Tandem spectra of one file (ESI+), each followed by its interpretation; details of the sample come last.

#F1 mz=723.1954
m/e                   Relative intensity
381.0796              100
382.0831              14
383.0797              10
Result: Best ion formula, uncertain: C27H40NaO21+. Another ion of the same compound would help confirm this. Estimated probability 0.63. RT = 15 s.
Fragment ions: 381.0796: C15H18NaO10+ | 383.0797: C11H20NaO13+

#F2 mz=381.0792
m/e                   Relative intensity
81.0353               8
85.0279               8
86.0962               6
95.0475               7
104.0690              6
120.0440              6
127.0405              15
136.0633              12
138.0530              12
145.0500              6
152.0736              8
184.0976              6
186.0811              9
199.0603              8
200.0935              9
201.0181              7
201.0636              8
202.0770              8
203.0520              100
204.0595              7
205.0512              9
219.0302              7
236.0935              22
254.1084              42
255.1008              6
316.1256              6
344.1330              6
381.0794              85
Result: The ion is C15H18NaO10+. A better scan would help confirm this. RT = 16 s

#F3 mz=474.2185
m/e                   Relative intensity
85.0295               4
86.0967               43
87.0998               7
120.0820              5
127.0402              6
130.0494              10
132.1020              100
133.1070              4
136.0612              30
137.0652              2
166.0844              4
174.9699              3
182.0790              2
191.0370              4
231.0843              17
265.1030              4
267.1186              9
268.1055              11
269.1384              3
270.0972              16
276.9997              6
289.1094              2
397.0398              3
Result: By mass alone: 132.1020 C6H14NO2+, 86.0967 C5H12N+. RT = 21 s

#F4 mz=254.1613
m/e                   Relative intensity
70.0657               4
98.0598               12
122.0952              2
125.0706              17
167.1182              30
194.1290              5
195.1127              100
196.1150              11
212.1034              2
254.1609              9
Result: Tentatively Verpacamide A, NC(N)=NCCCC1NC(=O)C2CCCN2C1=O or a related isomer (C11H19N5O2, [M+H]+). Class: Carboxylic acids and derivatives. Estimated probability 0.68. RT = 27 s.
Fragment ions: 98.0598: C5H8NO+ | 125.0706: C6H9N2O+ | 167.1182: C9H15N2O+ (C2H5N3O lost) | 194.1290: C10H16N3O+ (CH4N2O lost) | 195.1127: C10H15N2O2+ (CH5N3 lost) | 254.1609: C11H20N5O2+ precursor
Possible structures for C11H19N5O2 [M+H]+ (probability): Verpacamide A, NC(N)=NCCCC1NC(=O)C2CCCN2C1=O: 68% | other: 32%

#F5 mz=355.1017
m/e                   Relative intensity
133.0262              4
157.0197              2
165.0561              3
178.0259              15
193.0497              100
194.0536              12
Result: Tentatively Scopolin, COc1cc2ccc(=O)oc2cc1OC1OC(CO)C(O)C(O)C1O or a related isomer (C16H18O9, [M+H]+). Estimated probability 0.63. RT = 167 s.
Fragment ions: 178.0259: C9H6O4+• | 193.0497: C10H9O4+
Possible structures for C16H18O9 [M+H]+ (probability): Scopolin, COc1cc2ccc(=O)oc2cc1OC1OC(CO)C(O)C(O)C1O: 63% | Magnolioside, COc1cc2oc(=O)ccc2cc1OC1OC(CO)C(O)C(O)C1O: 5% | other: 32%

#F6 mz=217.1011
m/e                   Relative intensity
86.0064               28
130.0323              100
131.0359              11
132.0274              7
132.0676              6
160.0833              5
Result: Tentatively dimorpholin-4-ylmethanethione, S=C(N1CCOCC1)N1CCOCC1 (C9H16N2O2S, [M+H]+). Class: Oxazinanes. Estimated probability 0.64. RT = 194 s.
Fragment ions: 86.0064: C3H4NS+ | 130.0323: C5H8NOS+ (C4H9NO lost)
Possible structures for C9H16N2O2S [M+H]+ (probability): dimorpholin-4-ylmethanethione, S=C(N1CCOCC1)N1CCOCC1: 64% | other: 36%

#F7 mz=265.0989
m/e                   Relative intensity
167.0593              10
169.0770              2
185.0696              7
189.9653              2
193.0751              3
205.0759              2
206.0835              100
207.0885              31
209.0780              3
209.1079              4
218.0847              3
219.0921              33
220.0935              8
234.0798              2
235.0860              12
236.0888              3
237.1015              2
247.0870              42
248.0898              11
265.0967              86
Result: The ion is C16H13N2O2+. RT = 240 s

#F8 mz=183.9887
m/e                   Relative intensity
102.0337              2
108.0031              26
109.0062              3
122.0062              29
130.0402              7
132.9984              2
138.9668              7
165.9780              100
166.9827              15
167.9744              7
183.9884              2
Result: Tentatively 2-hydroxysulfanyl-1,3-benzothiazole, OSc1nc2ccccc2s1 (C7H5NOS2, [M+H]+). Estimated probability 0.60. RT = 266 s.
Fragment ions: 108.0031: C6H4S+• | 122.0062: C6H4NS+ (CH2OS lost) | 165.9780: C7H4NS2+ (H2O lost) | 183.9884: C7H6NOS2+ precursor
Possible structures for C7H5NOS2 [M+H]+ (probability): 2-hydroxysulfanyl-1,3-benzothiazole, OSc1nc2ccccc2s1: 60% | other: 40%

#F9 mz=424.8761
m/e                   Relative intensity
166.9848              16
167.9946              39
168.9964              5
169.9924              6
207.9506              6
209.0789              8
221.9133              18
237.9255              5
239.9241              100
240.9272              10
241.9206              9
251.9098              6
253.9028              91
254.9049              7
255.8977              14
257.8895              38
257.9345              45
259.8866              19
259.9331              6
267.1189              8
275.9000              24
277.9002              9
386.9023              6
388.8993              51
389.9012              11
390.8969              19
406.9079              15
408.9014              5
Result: Likely inorganic or metal-containing ion. Estimated probability 0.80. RT = 266 s

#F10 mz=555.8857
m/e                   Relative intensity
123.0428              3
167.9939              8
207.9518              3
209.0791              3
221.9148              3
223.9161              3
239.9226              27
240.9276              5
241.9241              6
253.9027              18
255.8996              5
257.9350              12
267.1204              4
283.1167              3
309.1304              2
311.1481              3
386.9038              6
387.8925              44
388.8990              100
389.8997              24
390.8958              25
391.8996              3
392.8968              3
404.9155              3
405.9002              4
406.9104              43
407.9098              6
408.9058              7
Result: Likely inorganic or metal-containing ion. Estimated probability 0.80. RT = 267 s

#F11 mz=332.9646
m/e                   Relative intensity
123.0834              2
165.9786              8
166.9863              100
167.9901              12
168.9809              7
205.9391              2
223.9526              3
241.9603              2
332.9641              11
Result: Likely inorganic or metal-containing ion. A better scan would help confirm this. Estimated probability 0.78. RT = 268 s

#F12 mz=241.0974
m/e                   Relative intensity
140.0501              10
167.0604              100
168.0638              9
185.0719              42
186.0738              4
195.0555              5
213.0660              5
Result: Tentatively CCOC(=O)c1cc2c(cn1)[nH]c1ccccc12 (C14H12N2O2, [M+H]+). Estimated probability 0.70. RT = 272 s.
Fragment ions: 140.0501: C10H6N+ | 167.0604: C11H7N2+ (C3H6O2 lost) | 185.0719: C11H9N2O+ (C3H4O lost) | 195.0555: C12H7N2O+ (C2H6O lost) | 213.0660: C12H9N2O2+ (C2H4 lost)
Possible structures for C14H12N2O2 [M+H]+ (probability): CCOC(=O)c1cc2c(cn1)[nH]c1ccccc12: 70% | 1-Ethoxycarbonyl-beta-carboline, CCOC(=O)c1nccc2c1[nH]c1ccccc12: 14% | other: 16%

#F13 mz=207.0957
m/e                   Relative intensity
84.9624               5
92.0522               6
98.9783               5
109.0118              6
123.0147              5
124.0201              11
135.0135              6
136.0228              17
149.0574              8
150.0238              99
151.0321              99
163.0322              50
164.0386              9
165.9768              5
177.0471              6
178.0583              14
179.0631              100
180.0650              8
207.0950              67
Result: Best ion formula, uncertain: C11H15N2S+. A better scan would help confirm this. RT = 273 s

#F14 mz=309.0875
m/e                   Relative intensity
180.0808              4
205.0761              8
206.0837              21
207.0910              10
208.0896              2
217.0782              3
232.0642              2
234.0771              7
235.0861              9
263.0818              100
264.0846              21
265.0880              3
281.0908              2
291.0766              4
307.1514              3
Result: Likely Flazin, O=C(O)c1cc2c([nH]c3ccccc32)c(-c2ccc(CO)o2)n1 (C17H12N2O4, [M+H]+). Estimated probability 0.81. RT = 275 s.
Fragment ions: 205.0761: C14H9N2+ | 206.0837: C14H10N2+• | 263.0818: C16H11N2O2+ (CH2O2 lost)
Possible structures for C17H12N2O4 [M+H]+ (probability): Flazin, O=C(O)c1cc2c([nH]c3ccccc32)c(-c2ccc(CO)o2)n1: 81% | other: 19%

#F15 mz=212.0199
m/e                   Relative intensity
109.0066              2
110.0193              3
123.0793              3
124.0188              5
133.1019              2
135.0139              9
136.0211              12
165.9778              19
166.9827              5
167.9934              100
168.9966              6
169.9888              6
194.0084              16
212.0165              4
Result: Likely formula C9H9NOS2 ([M+H]+, ion C9H10NOS2+). The call may need more than this one scan. Estimated probability 0.70. RT = 289 s.
Fragment ions: 136.0211: C7H6NS+ (C2H4OS lost) | 165.9778: C7H4NS2+ (C2H6O lost) | 167.9934: C7H6NS2+ (C2H4O lost)
Possible structures for C9H9NOS2 [M+H]+ (probability): 2-(1,3-benzothiazol-2-ylsulfanyl)ethanol, OCCSc1nc2ccccc2s1: 51% | other: 49%

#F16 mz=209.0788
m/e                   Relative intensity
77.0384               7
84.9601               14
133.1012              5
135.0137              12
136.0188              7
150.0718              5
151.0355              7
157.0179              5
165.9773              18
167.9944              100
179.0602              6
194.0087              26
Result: By mass alone: 77.0384 C6H5+. RT = 289 s

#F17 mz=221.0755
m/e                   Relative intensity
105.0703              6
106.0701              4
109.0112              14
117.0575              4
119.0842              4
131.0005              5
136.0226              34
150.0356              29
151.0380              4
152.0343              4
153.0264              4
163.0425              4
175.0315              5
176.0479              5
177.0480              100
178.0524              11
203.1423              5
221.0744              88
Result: Best ion formula, uncertain: C11H13N2OS+. A better scan would help confirm this. Estimated probability 0.60. RT = 312 s.
Fragment ions: 105.0703: C8H9+ | 109.0112: C6H5S+ | 136.0226: C7H6NS+ (C4H7NO lost) | 177.0480: C9H9N2S+ (C2H4O lost) | 221.0744: C11H13N2OS+ precursor
Possible structures for C11H12N2OS [M+H]+ (probability): 2-(4-Morpholinyl)benzothiazole, c1ccc2sc(N3CCOCC3)nc2c1: 45% | other: 55%

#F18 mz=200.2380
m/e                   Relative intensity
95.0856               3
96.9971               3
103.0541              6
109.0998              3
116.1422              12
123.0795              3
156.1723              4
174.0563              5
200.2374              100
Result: The ion is C13H30N+. A better scan would help confirm this. RT = 315 s

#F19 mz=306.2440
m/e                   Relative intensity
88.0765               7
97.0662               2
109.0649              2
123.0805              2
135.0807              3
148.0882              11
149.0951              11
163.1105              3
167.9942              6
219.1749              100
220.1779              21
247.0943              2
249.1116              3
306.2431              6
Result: Ranked ion formulas (unconfirmed): C19H32NO2+ (score 0.38, explains 44%). By mass alone: 88.0765 C4H10NO+. RT = 324 s

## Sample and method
Source given for the study: food metagenome
Instrument: maXis
Sample: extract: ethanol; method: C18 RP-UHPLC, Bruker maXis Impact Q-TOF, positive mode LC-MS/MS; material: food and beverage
Project: Global Foodomics dataset 3500
Keywords: food
